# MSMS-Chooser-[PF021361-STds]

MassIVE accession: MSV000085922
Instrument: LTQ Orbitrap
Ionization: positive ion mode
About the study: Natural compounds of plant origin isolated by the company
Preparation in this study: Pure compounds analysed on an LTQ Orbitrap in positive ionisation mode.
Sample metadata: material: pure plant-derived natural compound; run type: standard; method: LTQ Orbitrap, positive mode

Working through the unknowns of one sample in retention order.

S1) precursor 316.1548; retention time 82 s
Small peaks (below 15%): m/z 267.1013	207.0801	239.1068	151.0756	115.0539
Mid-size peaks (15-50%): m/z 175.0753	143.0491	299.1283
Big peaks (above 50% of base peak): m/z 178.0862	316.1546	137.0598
[M+H]+ of C18H21NO4; a weak lead is Norreticuline, COc1ccc(CC2NCCc3cc(OC)c(O)cc32)cc1O or something close to it. Class: Isoquinolines and derivatives. (p = 0.51).
Peak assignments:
  115.0539 C9H7+
  137.0598 C8H9O2+
  143.0491 C10H7O+
  151.0756 C9H11O2+
  175.0753 C11H11O2+
  178.0862 C10H12NO2+
  207.0801 C15H11O+
  239.1068 C16H15O2+
  267.1013 C17H15O3+
  299.1283 C18H19O4+
  316.1546 C18H22NO4+ precursor
Possible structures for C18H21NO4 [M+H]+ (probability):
  Norreticuline, COc1ccc(CC2NCCc3cc(OC)c(O)cc32)cc1O: 0.34
  COc1ccc(CC2CNCc3c2ccc(OC)c3O)cc1O: 0.04
  nororientaline, COc1cc(CC2NCCc3cc(OC)c(O)cc32)ccc1O: 0.04
  Norprotosinomenine, COc1ccc(CC2NCCc3cc(O)c(OC)cc32)cc1O: 0.04
  other: 0.54

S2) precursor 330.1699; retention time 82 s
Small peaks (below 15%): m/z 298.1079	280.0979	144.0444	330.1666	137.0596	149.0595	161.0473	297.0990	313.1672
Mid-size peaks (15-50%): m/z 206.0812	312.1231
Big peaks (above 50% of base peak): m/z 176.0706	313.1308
Likely formula C19H23NO4 ([M+H]+, ion C19H24NO4+). (p = 0.84).
Peak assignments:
  137.0596 C8H9O2+
  144.0444 C9H6NO+
  149.0595 C9H9O2+
  176.0706 C10H10NO2+
  206.0812 C11H12NO3+
  330.1666 C19H24NO4+ precursor
Possible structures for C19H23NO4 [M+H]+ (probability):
  Sinomenine, COC1=CC2C3Cc4ccc(OC)c(O)c4C2(CCN3C)CC1=O: 0.12
  Reticuline, COc1ccc(CC2c3cc(O)c(OC)cc3CCN2C)cc1O: 0.03
  other: 0.85

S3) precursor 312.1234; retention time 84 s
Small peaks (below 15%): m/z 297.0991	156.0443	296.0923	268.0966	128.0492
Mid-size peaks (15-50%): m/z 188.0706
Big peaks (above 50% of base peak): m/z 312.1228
[M+H]+ of C18H17NO4; a weak lead is COc1cc(Cc2nccc3cc(O)c(OC)cc23)ccc1O or something close to it. Class: Isoquinolines and derivatives. (p = 0.51).
Peak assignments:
  128.0492 C9H6N+
  156.0443 C10H6NO+
  188.0706 C11H10NO2+
  268.0966 C16H14NO3+
  296.0923 C17H14NO4+
  312.1228 C18H18NO4+ precursor
Possible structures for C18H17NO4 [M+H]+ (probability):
  COc1cc(Cc2nccc3cc(OC)c(O)cc23)ccc1O: 0.15
  COc1cc(Cc2nccc3cc(O)c(OC)cc23)ccc1O: 0.04
  other: 0.81

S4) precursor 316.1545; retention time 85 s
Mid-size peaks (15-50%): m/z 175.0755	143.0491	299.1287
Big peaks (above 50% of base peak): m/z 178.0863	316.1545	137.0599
[M+H]+ of C18H21NO4; a weak lead is Norreticuline, COc1ccc(CC2NCCc3cc(OC)c(O)cc32)cc1O or something close to it. Class: Isoquinolines and derivatives. (p = 0.51).
Peak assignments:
  137.0599 C8H9O2+
  143.0491 C10H7O+
  175.0755 C11H11O2+
  178.0863 C10H12NO2+
  299.1287 C18H19O4+
  316.1545 C18H22NO4+ precursor
Possible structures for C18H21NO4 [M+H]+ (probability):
  Norreticuline, COc1ccc(CC2NCCc3cc(OC)c(O)cc32)cc1O: 0.34
  COc1ccc(CC2CNCc3c2ccc(OC)c3O)cc1O: 0.04
  nororientaline, COc1cc(CC2NCCc3cc(OC)c(O)cc32)ccc1O: 0.04
  Norprotosinomenine, COc1ccc(CC2NCCc3cc(O)c(OC)cc32)cc1O: 0.04
  other: 0.54

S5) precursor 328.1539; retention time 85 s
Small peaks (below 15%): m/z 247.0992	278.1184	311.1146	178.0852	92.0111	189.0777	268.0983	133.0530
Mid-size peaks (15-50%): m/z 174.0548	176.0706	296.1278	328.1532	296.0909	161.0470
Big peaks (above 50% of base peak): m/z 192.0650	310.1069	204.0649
Likely formula C19H21NO4 ([M+H]+, ion C19H22NO4+). A better scan would help confirm this. (p = 0.85).
Peak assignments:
  174.0548 C10H8NO2+
  176.0706 C10H10NO2+
  178.0852 C10H12NO2+
  192.0650 C10H10NO3+
  204.0649 C11H10NO3+
  268.0983 C16H14NO3+
  278.1184 C18H16NO2+
  296.1278 C18H18NO3+
  328.1532 C19H22NO4+ precursor
Possible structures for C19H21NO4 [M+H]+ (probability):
  COC(=O)C1C(=O)C2=C(CC1C)NC(=O)CC2c1cccc(C)c1: 0.26
  other: 0.74

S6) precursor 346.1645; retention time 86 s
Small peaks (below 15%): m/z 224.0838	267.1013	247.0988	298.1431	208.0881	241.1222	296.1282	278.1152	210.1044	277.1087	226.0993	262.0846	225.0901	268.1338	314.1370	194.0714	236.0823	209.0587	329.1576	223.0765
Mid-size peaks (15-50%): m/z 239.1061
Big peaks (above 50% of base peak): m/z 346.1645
Ion formula probably C19H24NO5+. (p = 0.56).
Peak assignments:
  239.1061 C16H15O2+
  241.1222 C16H17O2+
  262.0846 C17H12NO2+
  267.1013 C17H15O3+
  268.1338 C17H18NO2+
  277.1087 C15H17O5+
  296.1282 C18H18NO3+
  298.1431 C18H20NO3+
  314.1370 C18H20NO4+
  346.1645 C19H24NO5+ precursor

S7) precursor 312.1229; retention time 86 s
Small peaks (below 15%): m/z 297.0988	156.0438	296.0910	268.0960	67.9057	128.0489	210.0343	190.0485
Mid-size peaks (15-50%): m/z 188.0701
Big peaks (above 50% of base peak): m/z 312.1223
[M+H]+ of C18H17NO4; a weak lead is COc1cc(Cc2nccc3cc(O)c(OC)cc23)ccc1O or something close to it. Class: Isoquinolines and derivatives. (p = 0.51).
Peak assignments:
  128.0489 C9H6N+
  156.0438 C10H6NO+
  188.0701 C11H10NO2+
  190.0485 C10H8NO3+
  268.0960 C16H14NO3+
  296.0910 C17H14NO4+
  312.1223 C18H18NO4+ precursor
Possible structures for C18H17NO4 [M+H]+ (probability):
  COc1cc(Cc2nccc3cc(OC)c(O)cc23)ccc1O: 0.15
  COc1cc(Cc2nccc3cc(O)c(OC)cc23)ccc1O: 0.04
  other: 0.81

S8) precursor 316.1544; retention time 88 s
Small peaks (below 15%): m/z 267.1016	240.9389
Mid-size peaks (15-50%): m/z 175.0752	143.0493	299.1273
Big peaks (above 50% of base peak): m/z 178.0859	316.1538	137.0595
[M+H]+ of C18H21NO4; a weak lead is Norreticuline, COc1ccc(CC2NCCc3cc(OC)c(O)cc32)cc1O or something close to it. Class: Isoquinolines and derivatives. (p = 0.51).
Peak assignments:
  137.0595 C8H9O2+
  143.0493 C10H7O+
  175.0752 C11H11O2+
  178.0859 C10H12NO2+
  267.1016 C17H15O3+
  299.1273 C18H19O4+
  316.1538 C18H22NO4+ precursor
Possible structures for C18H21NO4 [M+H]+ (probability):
  Norreticuline, COc1ccc(CC2NCCc3cc(OC)c(O)cc32)cc1O: 0.34
  COc1ccc(CC2CNCc3c2ccc(OC)c3O)cc1O: 0.04
  nororientaline, COc1cc(CC2NCCc3cc(OC)c(O)cc32)ccc1O: 0.04
  Norprotosinomenine, COc1ccc(CC2NCCc3cc(O)c(OC)cc32)cc1O: 0.04
  other: 0.54

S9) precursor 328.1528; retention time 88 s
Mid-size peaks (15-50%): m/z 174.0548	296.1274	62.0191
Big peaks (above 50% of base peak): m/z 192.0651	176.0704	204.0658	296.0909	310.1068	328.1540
Likely formula C19H21NO4 ([M+H]+, ion C19H22NO4+). A better scan would help confirm this. (p = 0.83).
Peak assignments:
  174.0548 C10H8NO2+
  176.0704 C10H10NO2+
  192.0651 C10H10NO3+
  204.0658 C11H10NO3+
  296.1274 C18H18NO3+
  328.1540 C19H22NO4+ precursor
Possible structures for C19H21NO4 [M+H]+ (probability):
  COC(=O)C1C(=O)C2=C(CC1C)NC(=O)CC2c1cccc(C)c1: 0.26
  other: 0.74

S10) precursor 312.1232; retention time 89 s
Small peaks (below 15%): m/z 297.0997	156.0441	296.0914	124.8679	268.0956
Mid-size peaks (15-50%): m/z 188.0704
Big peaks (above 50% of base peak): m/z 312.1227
[M+H]+ of C18H17NO4; a weak lead is COc1cc(Cc2nccc3cc(O)c(OC)cc23)ccc1O or something close to it. Class: Isoquinolines and derivatives. (p = 0.51).
Peak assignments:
  156.0441 C10H6NO+
  188.0704 C11H10NO2+
  268.0956 C16H14NO3+
  296.0914 C17H14NO4+
  312.1227 C18H18NO4+ precursor
Possible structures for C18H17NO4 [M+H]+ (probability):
  COc1cc(Cc2nccc3cc(OC)c(O)cc23)ccc1O: 0.15
  COc1cc(Cc2nccc3cc(O)c(OC)cc23)ccc1O: 0.04
  other: 0.81

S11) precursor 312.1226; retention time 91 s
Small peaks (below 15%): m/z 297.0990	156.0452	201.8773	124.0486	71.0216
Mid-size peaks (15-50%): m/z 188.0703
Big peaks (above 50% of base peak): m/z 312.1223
[M+H]+ of C18H17NO4; a weak lead is COc1cc(Cc2nccc3cc(O)c(OC)cc23)ccc1O or something close to it. (p = 0.51).
Peak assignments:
  156.0452 C10H6NO+
  188.0703 C11H10NO2+
  312.1223 C18H18NO4+ precursor
Possible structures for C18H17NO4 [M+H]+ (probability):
  COc1cc(Cc2nccc3cc(OC)c(O)cc23)ccc1O: 0.15
  COc1cc(Cc2nccc3cc(O)c(OC)cc23)ccc1O: 0.04
  other: 0.81

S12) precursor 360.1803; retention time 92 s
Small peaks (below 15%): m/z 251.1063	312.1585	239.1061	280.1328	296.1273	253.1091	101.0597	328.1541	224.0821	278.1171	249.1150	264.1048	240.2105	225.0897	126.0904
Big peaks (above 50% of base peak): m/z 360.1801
Likely formula C20H25NO5 ([M+H]+, ion C20H26NO5+). A better scan would help confirm this. (p = 0.88).
Peak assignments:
  101.0597 C5H9O2+
  126.0904 C7H12NO+
  225.0897 C15H13O2+
  239.1061 C16H15O2+
  251.1063 C17H15O2+
  253.1091 C13H17O5+
  278.1171 C18H16NO2+
  280.1328 C18H18NO2+
  296.1273 C18H18NO3+
  312.1585 C19H22NO3+
  328.1541 C19H22NO4+
  360.1801 C20H26NO5+ precursor

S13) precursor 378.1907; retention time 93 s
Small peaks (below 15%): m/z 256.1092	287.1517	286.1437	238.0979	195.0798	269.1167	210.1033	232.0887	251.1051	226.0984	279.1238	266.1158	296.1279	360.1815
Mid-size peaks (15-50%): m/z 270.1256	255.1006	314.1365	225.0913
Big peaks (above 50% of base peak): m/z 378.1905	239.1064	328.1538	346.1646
Likely metal adduct ion. (p = 0.75)

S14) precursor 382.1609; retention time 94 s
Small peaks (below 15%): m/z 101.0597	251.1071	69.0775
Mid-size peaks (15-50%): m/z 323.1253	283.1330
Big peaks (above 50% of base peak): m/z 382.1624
Likely formula C20H25NO5 ([M+Na]+, ion C20H25NNaO5+). Another ion of the same compound would help confirm this. (p = 0.83).
Peak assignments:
  101.0597 C5H9O2+
  251.1071 C17H15O2+
  382.1624 C20H25NNaO5+ precursor

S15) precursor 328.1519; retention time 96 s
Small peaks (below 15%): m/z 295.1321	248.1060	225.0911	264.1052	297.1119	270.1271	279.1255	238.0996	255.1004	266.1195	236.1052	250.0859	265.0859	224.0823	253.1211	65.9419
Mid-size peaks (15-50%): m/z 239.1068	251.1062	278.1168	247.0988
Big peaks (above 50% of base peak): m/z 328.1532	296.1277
Tentative formulas, best first: C19H22NO4+ (score 0.20, explains 96%).

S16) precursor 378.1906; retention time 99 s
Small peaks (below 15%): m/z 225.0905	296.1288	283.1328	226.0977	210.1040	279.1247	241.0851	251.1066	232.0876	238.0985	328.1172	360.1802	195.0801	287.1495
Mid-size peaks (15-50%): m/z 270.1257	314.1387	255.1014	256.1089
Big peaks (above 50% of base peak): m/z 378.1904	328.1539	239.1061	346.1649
Likely metal adduct ion. (p = 0.75)

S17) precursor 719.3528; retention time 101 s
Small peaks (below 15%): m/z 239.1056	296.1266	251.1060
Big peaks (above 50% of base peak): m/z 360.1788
The ion at 360.1788 would be the monomer if this is a proton-bound dimer. Tentative formulas, best first: C34H55O16+ (score 0.09, explains 100%).

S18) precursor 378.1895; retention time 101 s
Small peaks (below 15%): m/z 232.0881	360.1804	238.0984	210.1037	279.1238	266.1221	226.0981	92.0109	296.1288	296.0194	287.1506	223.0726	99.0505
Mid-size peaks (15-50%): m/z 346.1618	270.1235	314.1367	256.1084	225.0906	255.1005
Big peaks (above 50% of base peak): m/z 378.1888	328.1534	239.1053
Likely metal adduct ion. (p = 0.75)

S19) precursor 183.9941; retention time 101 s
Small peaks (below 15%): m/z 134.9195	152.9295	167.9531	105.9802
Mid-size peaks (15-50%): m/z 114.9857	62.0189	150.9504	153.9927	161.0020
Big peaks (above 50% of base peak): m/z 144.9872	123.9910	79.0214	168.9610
Likely inorganic or metal-containing ion. (p = 0.80)

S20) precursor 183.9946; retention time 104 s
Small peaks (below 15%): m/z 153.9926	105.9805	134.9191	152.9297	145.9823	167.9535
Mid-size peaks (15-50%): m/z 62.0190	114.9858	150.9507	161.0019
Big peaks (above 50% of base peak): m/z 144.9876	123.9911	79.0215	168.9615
Likely inorganic or metal-containing ion. (p = 0.80)

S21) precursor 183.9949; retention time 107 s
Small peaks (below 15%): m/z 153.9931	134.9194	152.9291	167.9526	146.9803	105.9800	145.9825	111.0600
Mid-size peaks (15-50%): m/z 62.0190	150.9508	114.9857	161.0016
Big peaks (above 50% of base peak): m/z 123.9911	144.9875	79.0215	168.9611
Likely inorganic or metal-containing ion. (p = 0.80)

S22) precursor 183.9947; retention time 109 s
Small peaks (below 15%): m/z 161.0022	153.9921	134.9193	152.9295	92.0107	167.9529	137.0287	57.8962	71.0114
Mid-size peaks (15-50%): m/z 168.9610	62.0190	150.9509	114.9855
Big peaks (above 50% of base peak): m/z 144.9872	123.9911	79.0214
Likely inorganic or metal-containing ion. (p = 0.80)
